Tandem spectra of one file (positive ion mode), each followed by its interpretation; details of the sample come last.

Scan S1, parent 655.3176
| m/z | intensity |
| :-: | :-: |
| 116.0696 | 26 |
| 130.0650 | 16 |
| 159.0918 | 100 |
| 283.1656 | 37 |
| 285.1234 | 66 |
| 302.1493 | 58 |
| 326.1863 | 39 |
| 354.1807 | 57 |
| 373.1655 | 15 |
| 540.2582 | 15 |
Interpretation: [M+H]+ of C36H42N6O6; a weak lead is Xeneprotide B, CC(C)CC(=O)NC1C(=O)NC(Cc2c[nH]c3ccccc23)C(=O)NC(Cc2c[nH]c3ccccc23)C(=O)N2CCCC2C(=O)OC1C or something close to it. RT = 8.5 min.
Possible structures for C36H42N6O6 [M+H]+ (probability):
Xeneprotide B, CC(C)CC(=O)NC1C(=O)NC(Cc2c[nH]c3ccccc23)C(=O)NC(Cc2c[nH]c3ccccc23)C(=O)N2CCCC2C(=O)OC1C: 0.51
not listed: 0.49
Peak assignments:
116.0696 C5H10NO2+
130.0650 C9H8N+
159.0918 C10H11N2+
540.2582 C31H34N5O4+ (C5H9NO2 lost)

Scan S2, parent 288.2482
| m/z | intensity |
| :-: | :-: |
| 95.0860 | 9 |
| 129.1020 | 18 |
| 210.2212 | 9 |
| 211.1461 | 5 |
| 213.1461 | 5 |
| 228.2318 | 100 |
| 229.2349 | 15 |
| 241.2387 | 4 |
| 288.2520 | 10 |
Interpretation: Ion formula probably C16H34NO3+. A better scan would help confirm this. RT = 8.1 min.
Peak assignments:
95.0860 C7H11+ (C9H23NO3 lost)
210.2212 C14H28N+ (C2H6O3 lost)
228.2318 C14H30NO+ (C2H4O2 lost)
288.2520 precursor

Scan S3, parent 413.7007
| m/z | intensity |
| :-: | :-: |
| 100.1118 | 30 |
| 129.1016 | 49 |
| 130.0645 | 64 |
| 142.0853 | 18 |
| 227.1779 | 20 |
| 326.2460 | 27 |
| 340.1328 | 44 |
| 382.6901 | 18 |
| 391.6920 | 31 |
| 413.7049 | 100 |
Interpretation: Small ions: 100.1118 C6H14N+. RT = 8.1 min

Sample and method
Sample origin: Photorhabdus or Xenorhabdus
Mass spectrometer: impact
Preparation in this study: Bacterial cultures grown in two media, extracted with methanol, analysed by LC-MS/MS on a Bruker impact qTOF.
Method: Bruker impact qTOF LC-MS/MS
Material: bacterial culture extract
Extract: methanol
Project: PhotoXeno Thai screen
Tags: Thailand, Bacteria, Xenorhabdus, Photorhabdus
